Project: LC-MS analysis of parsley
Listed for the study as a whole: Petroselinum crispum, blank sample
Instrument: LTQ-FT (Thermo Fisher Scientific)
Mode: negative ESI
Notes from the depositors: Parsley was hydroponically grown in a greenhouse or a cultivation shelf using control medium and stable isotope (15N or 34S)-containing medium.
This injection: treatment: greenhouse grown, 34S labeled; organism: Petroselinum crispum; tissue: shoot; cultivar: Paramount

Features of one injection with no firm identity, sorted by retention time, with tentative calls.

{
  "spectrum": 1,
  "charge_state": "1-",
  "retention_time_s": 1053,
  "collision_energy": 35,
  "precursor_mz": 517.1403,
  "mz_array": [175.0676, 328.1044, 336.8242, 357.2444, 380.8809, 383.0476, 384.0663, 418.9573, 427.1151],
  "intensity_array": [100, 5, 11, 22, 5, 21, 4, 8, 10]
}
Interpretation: Best ion formula, uncertain: C18H29O17-. A better scan would help confirm this. Some main peaks are unassigned, so the spectrum may be mixed.

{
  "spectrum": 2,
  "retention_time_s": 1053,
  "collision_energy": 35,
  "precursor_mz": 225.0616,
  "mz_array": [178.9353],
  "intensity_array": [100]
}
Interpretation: Ion formula C7H13O8-; adduct and structure open. A better scan would help confirm this. Some main peaks are unassigned, so the spectrum may be mixed.

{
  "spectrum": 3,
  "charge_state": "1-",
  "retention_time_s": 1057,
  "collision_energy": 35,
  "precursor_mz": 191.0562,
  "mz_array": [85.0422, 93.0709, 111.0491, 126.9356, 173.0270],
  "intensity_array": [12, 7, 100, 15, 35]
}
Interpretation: Best ion formula, uncertain: C7H11O6-. A better scan would help confirm this. Some main peaks are unassigned, so the spectrum may be mixed.

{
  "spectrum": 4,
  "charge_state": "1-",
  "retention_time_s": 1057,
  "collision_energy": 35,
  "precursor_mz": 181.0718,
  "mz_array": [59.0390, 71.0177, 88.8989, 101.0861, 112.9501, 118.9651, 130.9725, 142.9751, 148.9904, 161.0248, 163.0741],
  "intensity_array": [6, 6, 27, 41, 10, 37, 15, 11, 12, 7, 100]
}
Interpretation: Best ion formula, uncertain: C6H13O6-. Some main peaks are unassigned, so the spectrum may be mixed.

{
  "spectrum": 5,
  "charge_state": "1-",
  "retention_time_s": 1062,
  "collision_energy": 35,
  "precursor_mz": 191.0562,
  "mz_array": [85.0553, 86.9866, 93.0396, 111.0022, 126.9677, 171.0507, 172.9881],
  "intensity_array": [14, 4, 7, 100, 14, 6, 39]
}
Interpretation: Best ion formula, uncertain: C7H11O6-. A better scan would help confirm this. Some main peaks are unassigned, so the spectrum may be mixed.

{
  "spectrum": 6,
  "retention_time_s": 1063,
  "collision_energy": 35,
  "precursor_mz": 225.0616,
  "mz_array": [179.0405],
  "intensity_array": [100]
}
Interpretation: Best ion formula, uncertain: C7H13O8-. Another ion of the same compound would help confirm this. Some main peaks are unassigned, so the spectrum may be mixed.

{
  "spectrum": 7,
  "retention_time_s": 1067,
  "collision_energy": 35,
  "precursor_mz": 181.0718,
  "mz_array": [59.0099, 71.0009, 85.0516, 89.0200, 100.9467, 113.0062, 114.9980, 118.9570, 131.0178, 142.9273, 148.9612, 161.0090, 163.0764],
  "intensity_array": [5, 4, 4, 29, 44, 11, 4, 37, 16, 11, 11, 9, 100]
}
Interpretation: Best ion formula, uncertain: C6H13O6-. Some main peaks are unassigned, so the spectrum may be mixed.

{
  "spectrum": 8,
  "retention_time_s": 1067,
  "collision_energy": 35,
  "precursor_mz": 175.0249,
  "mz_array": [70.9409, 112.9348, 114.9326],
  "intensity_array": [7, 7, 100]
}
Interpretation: Likely inorganic or metal-containing ion. A better scan would help confirm this.

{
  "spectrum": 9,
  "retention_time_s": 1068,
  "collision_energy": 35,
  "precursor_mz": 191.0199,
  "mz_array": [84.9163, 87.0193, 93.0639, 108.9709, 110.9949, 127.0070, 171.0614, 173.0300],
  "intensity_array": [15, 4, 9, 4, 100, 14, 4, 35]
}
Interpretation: Best ion formula, uncertain: C6H7O7-. A better scan would help confirm this. The spectrum may be mixed.

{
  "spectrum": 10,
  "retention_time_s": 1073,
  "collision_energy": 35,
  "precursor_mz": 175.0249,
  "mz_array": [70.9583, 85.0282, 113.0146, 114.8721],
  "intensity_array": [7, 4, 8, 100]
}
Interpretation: Likely inorganic or metal-containing ion. A better scan would help confirm this.

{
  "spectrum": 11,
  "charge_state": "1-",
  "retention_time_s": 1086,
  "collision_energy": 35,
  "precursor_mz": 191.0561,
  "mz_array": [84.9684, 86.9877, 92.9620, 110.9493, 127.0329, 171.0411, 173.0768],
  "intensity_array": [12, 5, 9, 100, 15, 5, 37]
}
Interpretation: Best ion formula, uncertain: C7H11O6-. Some main peaks are unassigned, so the spectrum may be mixed.

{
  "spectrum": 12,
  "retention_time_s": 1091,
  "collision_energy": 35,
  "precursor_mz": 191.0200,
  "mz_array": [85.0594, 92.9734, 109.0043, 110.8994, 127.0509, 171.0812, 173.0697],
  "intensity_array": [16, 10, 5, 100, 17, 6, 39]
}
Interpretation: Best ion formula, uncertain: C6H7O7-. A better scan would help confirm this. Some main peaks are unassigned, so the spectrum may be mixed. The spectrum may be mixed.

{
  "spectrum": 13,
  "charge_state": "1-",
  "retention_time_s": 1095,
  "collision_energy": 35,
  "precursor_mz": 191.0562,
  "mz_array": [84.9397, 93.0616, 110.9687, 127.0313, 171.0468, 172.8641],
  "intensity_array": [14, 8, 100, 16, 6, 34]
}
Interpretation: Best ion formula, uncertain: C7H11O6-. A better scan would help confirm this. Some main peaks are unassigned, so the spectrum may be mixed.

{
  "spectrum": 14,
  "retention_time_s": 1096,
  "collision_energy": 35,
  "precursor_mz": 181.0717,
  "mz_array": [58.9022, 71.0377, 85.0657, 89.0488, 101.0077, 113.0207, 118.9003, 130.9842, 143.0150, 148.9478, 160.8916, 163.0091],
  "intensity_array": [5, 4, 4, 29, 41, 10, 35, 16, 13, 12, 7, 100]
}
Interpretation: Best ion formula, uncertain: C6H13O6-. Some main peaks are unassigned, so the spectrum may be mixed.

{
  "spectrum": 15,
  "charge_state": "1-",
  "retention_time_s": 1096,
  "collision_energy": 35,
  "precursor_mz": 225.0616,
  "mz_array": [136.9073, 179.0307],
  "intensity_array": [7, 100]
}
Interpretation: Best ion formula, uncertain: C7H13O8-. Another ion of the same compound would help confirm this. Some main peaks are unassigned, so the spectrum may be mixed.

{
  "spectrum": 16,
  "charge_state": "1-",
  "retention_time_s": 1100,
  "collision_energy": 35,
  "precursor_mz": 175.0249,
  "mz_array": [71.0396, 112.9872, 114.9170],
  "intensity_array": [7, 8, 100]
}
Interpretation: Likely inorganic or metal-containing ion.

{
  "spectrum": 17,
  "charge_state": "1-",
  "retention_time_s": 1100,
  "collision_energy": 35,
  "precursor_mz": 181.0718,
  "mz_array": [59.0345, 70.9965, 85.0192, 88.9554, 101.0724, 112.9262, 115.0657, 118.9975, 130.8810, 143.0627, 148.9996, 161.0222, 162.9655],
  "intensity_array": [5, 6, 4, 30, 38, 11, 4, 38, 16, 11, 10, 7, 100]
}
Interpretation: Best ion formula, uncertain: C6H13O6-. Some main peaks are unassigned, so the spectrum may be mixed.

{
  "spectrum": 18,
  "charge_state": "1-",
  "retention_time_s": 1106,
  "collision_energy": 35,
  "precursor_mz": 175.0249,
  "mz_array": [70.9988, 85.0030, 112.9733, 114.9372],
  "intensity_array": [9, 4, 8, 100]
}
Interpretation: Best ion formula, uncertain: C6H7O6-. Some main peaks are unassigned, so the spectrum may be mixed.

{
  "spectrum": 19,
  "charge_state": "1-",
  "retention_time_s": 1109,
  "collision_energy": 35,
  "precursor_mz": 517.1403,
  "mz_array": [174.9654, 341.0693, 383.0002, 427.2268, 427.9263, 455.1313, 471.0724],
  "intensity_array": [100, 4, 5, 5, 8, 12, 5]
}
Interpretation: Best ion formula, uncertain: C18H29O17-. A better scan would help confirm this. Some main peaks are unassigned, so the spectrum may be mixed.

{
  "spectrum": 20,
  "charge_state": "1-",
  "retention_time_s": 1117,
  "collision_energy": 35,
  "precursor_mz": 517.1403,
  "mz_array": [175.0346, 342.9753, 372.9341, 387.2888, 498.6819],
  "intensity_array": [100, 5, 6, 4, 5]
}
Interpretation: Best ion formula, uncertain: C18H29O17-. A better scan would help confirm this. Some main peaks are unassigned, so the spectrum may be mixed.

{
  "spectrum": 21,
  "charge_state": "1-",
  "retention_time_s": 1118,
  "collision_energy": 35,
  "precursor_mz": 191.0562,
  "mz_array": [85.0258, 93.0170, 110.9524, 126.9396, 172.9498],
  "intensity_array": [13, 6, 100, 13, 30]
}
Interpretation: Best ion formula, uncertain: C7H11O6-. A better scan would help confirm this. Some main peaks are unassigned, so the spectrum may be mixed.

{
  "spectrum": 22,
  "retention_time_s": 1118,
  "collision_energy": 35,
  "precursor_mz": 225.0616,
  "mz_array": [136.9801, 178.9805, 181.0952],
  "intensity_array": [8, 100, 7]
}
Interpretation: Best ion formula, uncertain: C7H13O8-. Some main peaks are unassigned, so the spectrum may be mixed.

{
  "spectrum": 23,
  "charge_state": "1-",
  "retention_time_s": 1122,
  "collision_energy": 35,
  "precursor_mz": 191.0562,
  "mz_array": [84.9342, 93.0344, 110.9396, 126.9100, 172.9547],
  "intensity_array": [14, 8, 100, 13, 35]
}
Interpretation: Best ion formula, uncertain: C7H11O6-. Some main peaks are unassigned, so the spectrum may be mixed.

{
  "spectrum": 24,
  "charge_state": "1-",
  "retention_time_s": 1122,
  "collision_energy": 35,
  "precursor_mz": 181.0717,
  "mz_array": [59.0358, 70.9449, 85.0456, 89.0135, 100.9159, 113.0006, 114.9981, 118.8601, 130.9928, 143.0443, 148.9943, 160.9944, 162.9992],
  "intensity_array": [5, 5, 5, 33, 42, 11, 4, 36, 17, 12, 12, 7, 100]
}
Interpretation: Best ion formula, uncertain: C6H13O6-. Some main peaks are unassigned, so the spectrum may be mixed.

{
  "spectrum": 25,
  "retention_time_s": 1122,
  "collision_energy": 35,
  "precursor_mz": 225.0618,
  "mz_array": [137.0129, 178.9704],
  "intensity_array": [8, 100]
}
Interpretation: Best ion formula, uncertain: C7H13O8-. A better scan would help confirm this. Some main peaks are unassigned, so the spectrum may be mixed.

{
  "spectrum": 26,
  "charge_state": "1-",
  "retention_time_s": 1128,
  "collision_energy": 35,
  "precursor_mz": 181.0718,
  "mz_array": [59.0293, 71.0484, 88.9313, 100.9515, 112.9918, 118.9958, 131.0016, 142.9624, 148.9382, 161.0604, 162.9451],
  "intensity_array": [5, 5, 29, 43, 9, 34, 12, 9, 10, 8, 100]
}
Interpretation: Best ion formula, uncertain: C6H13O6-. A better scan would help confirm this. Some main peaks are unassigned, so the spectrum may be mixed.

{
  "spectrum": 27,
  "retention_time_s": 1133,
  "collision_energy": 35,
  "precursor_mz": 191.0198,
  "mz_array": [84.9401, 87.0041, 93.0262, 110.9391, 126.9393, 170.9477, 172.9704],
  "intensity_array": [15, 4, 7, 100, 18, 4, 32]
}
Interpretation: Best ion formula, uncertain: C6H7O7-. A better scan would help confirm this. Some main peaks are unassigned, so the spectrum may be mixed. The spectrum may be mixed.

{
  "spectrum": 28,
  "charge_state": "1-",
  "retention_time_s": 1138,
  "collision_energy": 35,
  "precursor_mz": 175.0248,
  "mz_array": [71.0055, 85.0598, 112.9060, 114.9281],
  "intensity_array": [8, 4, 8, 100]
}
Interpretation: Best ion formula, uncertain: C6H7O6-. Some main peaks are unassigned, so the spectrum may be mixed.

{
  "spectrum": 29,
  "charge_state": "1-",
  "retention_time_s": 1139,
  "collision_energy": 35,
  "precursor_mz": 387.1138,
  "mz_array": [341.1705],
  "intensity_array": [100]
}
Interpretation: Best ion formula, uncertain: C13H23O13-. A better scan would help confirm this. Some main peaks are unassigned, so the spectrum may be mixed.
